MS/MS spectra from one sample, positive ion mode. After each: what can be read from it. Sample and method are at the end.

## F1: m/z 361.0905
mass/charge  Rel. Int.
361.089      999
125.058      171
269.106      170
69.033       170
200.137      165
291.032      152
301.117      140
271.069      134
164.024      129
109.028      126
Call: Ion formula probably C16H18NaO8+. Another ion of the same compound would help confirm this. Observed at 1.4 min.

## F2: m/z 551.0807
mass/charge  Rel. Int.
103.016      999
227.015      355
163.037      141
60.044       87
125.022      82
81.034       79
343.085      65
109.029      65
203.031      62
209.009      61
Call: [M+Na]+ of C25H20O13; a weak lead is O=C(C=Cc1ccc(O)c(O)c1)OC1C=C(C(=O)O)OC(C(=O)O)C1OC(=O)C=Cc1ccc(O)c(O)c1 or something close to it. Estimated probability 0.63. Observed at 1.6 min.
Candidates for C25H20O13 [M+Na]+, with the chance of each: O=C(C=Cc1ccc(O)c(O)c1)OC1C=C(C(=O)O)OC(C(=O)O)C1OC(=O)C=Cc1ccc(O)c(O)c1, p=0.49; none of these, p=0.51
Annotated peaks: 81.034 = C5H5O+; 103.016 = C5H4NaO+; 109.029 = C6H5O2+; 125.022 = C6H5O3+; 163.037 = C7H8NaO3+; 203.031 = C9H8NaO4+; 227.015 = C7H8NaO7+

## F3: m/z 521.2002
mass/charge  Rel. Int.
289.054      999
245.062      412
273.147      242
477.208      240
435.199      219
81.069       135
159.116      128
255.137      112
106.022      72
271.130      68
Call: Ion formula probably C24H34NaO11+. Estimated probability 0.81. Observed at 1.6 min.
Annotated peaks: 159.116 = C12H15+; 245.062 = C8H14NaO7+; 255.137 = C17H19O2+; 271.130 = C15H20NaO3+; 435.199 = C21H32NaO8+; 477.208 = C23H34NaO9+

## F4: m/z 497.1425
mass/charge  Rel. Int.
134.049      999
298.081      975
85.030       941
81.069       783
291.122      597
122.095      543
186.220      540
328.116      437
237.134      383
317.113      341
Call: By mass alone: 81.069 C6H9+. No formula scored well. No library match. Observed at 1.3 min.

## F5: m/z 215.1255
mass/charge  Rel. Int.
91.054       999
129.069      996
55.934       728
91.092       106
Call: No formula scored well. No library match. Observed at 1.3 min.

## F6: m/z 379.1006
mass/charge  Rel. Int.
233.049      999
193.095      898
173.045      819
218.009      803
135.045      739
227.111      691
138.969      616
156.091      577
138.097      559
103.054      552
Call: By mass alone: 103.054 C8H7+. No formula scored well. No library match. Observed at 1.3 min.

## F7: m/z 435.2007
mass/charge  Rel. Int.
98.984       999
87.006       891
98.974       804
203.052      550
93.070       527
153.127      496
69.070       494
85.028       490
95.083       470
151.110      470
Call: Ion formula probably C21H32NaO8+. This scan alone may not settle the call. Estimated probability 0.68. Observed at 1.5 min.
Annotated peaks: 69.070 = C5H9+; 85.028 = C4H5O2+; 93.070 = C7H9+; 153.127 = C10H17O+; 203.052 = C6H12NaO6+

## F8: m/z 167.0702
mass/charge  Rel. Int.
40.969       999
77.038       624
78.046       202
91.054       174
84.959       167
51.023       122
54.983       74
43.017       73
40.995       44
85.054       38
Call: C9H11O3+; most likely C9H10O3 as [M+H]+. No structure assigned. Some main peaks are unassigned, so the spectrum may be mixed. Observed at 1.2 min.

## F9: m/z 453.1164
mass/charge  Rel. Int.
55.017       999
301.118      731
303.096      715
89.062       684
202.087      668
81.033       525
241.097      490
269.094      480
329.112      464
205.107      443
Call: By mass alone: 55.017 C3H3O+. No formula scored well. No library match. Observed at 1.5 min.

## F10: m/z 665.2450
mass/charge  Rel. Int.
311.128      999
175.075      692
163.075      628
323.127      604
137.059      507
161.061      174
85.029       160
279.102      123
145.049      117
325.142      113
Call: [M+H-H2O]+ of C32H42O16; a weak lead is COc1cc(C2Oc3c(OC)cc(C=CCOC4OC(CO)C(O)C(O)C4O)cc3C2CO)ccc1OC1OC(CO)C(O)C(O)C1O or something close to it. Likely class: 2-arylbenzofuran flavonoids. Estimated probability 0.52. Observed at 1.4 min.
Annotated peaks: 85.029 = C4H5O2+; 137.059 = C8H9O2+; 145.049 = C6H9O4+; 163.075 = C10H11O2+; 175.075 = C11H11O2+; 279.102 = C18H15O3+; 311.128 = C19H19O4+; 323.127 = C20H19O4+; 325.142 = C20H21O4+

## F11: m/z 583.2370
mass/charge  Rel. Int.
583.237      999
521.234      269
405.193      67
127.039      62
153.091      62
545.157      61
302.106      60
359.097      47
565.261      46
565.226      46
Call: Losses from the precursor: H2O to 565.226. Formula candidates: C27H44NaO8S2+ 0.11. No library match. Observed at 1.4 min.

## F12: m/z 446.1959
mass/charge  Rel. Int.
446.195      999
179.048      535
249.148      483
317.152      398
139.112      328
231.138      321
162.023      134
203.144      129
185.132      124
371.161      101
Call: Ion formula probably C19H32N3O7S+. This scan alone may not settle the call. Estimated probability 0.75. Observed at 1.4 min.
Annotated peaks: 139.112 = C9H15O+; 185.132 = C14H17+; 203.144 = C14H19O+; 231.138 = C15H19O2+; 249.148 = C15H21O3+; 317.152 = C14H25N2O4S+; 371.161 = C17H27N2O5S+; 446.195 = C19H32N3O7S+ precursor

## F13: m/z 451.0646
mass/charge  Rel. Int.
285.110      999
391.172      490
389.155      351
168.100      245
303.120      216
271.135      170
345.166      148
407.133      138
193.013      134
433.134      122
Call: No formula scored well. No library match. Observed at 1.5 min.

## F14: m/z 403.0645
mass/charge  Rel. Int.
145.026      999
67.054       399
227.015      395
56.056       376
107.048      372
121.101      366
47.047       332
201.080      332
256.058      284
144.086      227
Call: C17H16NaO10+; most likely C17H16O10 as [M+Na]+. No structure assigned. This scan alone may not settle the call. Estimated probability 0.91. Observed at 1.5 min.
Annotated peaks: 67.054 = C5H7+; 121.101 = C9H13+; 145.026 = C7H6NaO2+; 227.015 = C7H8NaO7+; 256.058 = C11H12O7+•

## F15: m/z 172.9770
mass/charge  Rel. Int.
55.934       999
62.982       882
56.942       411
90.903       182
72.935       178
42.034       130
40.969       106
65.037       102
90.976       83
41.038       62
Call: Likely inorganic or metal-containing ion. Estimated probability 0.80. Observed at 1.1 min.

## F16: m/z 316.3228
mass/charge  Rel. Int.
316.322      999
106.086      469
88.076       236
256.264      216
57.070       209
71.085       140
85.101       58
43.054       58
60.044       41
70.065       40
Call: C19H42NO2+; most likely C19H41NO2 as [M+H]+. No structure assigned. Likely class: Organonitrogen compounds. Estimated probability 0.86. Observed at 1.7 min.
Candidates for C19H41NO2 [M+H]+, with the chance of each: 2-[2-hydroxyethyl(pentadecyl)amino]ethanol, CCCCCCCCCCCCCCCN(CCO)CCO, p=0.30; none of these, p=0.70
Annotated peaks: 43.054 = C3H7+; 57.070 = C4H9+; 60.044 = C2H6NO+; 70.065 = C4H8N+; 71.085 = C5H11+; 85.101 = C6H13+; 88.076 = C4H10NO+; 106.086 = C4H12NO2+; 256.264 = C16H34NO+; 316.322 = C19H42NO2+ precursor

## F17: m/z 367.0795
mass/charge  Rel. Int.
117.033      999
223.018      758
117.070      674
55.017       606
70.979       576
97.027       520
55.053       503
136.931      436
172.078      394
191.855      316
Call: By mass alone: 117.070 C9H9+, 55.053 C4H7+. No formula scored well. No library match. Observed at 1.2 min.

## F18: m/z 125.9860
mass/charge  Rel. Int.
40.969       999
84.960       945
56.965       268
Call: Likely inorganic or metal-containing ion. Estimated probability 0.80. Observed at 1.2 min.

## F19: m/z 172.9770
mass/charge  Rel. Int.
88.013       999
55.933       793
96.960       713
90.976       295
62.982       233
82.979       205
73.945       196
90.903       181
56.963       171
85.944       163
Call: Likely inorganic or metal-containing ion. Estimated probability 0.80. Observed at 1.1 min.

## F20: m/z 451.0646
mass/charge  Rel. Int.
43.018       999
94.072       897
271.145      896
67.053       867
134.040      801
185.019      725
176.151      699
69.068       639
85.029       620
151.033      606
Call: By mass alone: 85.029 C4H5O2+, 43.018 C2H3O+. No formula scored well. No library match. Observed at 1.5 min.

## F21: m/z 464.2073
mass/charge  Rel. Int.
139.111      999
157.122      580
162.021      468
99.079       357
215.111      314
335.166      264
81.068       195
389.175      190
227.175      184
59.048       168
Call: Ion formula probably C19H34N3O8S+. Estimated probability 0.58. Observed at 1.4 min.
Candidates for C19H33N3O8S [M+H]+, with the chance of each: GSHNA, CCCCCC1OC(O)CC1SCC(NC(=O)CCC(N)C(=O)O)C(=O)NCC(=O)O, p=0.38; none of these, p=0.62
Annotated peaks: 139.111 = C9H15O+; 157.122 = C9H17O2+; 215.111 = C11H19O2S+; 227.175 = C12H23N2O2+; 389.175 = C17H29N2O6S+

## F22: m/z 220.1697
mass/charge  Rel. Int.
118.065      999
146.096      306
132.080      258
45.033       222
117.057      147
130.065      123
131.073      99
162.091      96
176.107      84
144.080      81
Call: C14H22NO+; most likely C14H21NO as [M+H]+. No structure assigned. Estimated probability 0.75. Observed at 1.4 min.
Annotated peaks: 45.033 = C2H5O+; 117.057 = C8H7N+•; 118.065 = C8H8N+; 132.080 = C9H10N+; 146.096 = C10H12N+; 162.091 = C10H12NO+; 176.107 = C11H14NO+

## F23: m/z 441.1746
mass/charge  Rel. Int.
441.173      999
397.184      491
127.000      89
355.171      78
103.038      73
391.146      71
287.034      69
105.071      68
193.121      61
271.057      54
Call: C19H30NaO10+; most likely C19H30O10 as [M+Na]+. No structure assigned. This scan alone may not settle the call. Estimated probability 0.92. Observed at 1.5 min.
Candidates for C19H30O10 [M+Na]+, with the chance of each: CC(C)C1=CC(OC2OC(COC(=O)CC(=O)O)C(O)C(O)C2O)C(C)(O)CC1, p=0.15; C=CC(C)(O)CCC=C(C)COC1OC(COC(=O)CC(=O)O)C(O)C(O)C1O (in silico), p=0.04; none of these, p=0.81
Annotated peaks: 103.038 = C4H7O3+; 127.000 = C3H4NaO4+; 193.121 = C12H17O2+; 355.171 = C16H28NaO7+; 397.184 = C18H30NaO8+; 441.173 = C19H30NaO10+ precursor

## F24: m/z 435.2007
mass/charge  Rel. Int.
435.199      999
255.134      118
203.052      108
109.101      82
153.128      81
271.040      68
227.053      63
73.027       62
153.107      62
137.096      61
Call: Ion formula probably C21H32NaO8+. This scan alone may not settle the call. Observed at 1.5 min.

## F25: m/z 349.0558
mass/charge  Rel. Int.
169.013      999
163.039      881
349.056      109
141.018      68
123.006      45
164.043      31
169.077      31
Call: C16H13O9+; most likely C16H12O9 as [M+H]+. No structure assigned. Estimated probability 0.89. Observed at 1.6 min.
Annotated peaks: 141.018 = C6H5O4+; 163.039 = C9H7O3+; 169.013 = C7H5O5+; 349.056 = C16H13O9+ precursor

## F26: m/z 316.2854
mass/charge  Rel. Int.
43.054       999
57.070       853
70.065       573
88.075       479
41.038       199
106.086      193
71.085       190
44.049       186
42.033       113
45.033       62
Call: C18H38NO3+; most likely C18H37NO3 as [M+H]+. No structure assigned. Estimated probability 0.77. Observed at 1.7 min.
Annotated peaks: 41.038 = C3H5+; 42.033 = C2H4N+; 43.054 = C3H7+; 44.049 = C2H6N+; 45.033 = C2H5O+; 57.070 = C4H9+; 70.065 = C4H8N+; 71.085 = C5H11+; 88.075 = C4H10NO+; 106.086 = C4H12NO2+

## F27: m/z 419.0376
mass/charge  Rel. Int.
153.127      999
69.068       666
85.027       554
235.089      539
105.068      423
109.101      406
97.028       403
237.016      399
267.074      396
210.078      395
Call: By mass alone: 109.101 C8H13+. No formula scored well. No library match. Observed at 1.6 min.

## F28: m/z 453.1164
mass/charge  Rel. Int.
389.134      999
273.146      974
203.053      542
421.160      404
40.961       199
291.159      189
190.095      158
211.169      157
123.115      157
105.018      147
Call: By mass alone: 105.018 C3H5O4+. No formula scored well. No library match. Observed at 1.5 min.

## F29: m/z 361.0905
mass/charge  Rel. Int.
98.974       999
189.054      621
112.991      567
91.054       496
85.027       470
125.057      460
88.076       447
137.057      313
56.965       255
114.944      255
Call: Ion formula probably C16H18NaO8+. Another ion of the same compound would help confirm this. Observed at 1.4 min.

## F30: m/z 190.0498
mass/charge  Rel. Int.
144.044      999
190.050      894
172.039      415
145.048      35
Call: [M+H]+ of C10H7NO3, probably Kynurenic acid, O=C(O)c1cc(=O)c2ccccc2[nH]1. Estimated probability 0.78. Observed at 1.2 min.
Candidates for C10H7NO3 [M+H]+, with the chance of each: Kynurenic acid, O=C(O)c1cc(=O)c2ccccc2[nH]1, p=0.78; 8-hydroxy-2-quinolinecarboxylic acid, O=C(O)c1ccc2cccc(O)c2n1, p=0.04; none of these, p=0.18
Annotated peaks: 144.044 = C9H6NO+; 172.039 = C10H6NO2+; 190.050 = C10H8NO3+ precursor

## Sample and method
Organism or sample type: Thapsia garganica
Preparation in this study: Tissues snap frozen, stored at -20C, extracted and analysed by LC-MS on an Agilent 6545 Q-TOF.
Title: Thapsia Chemical Defense
MassIVE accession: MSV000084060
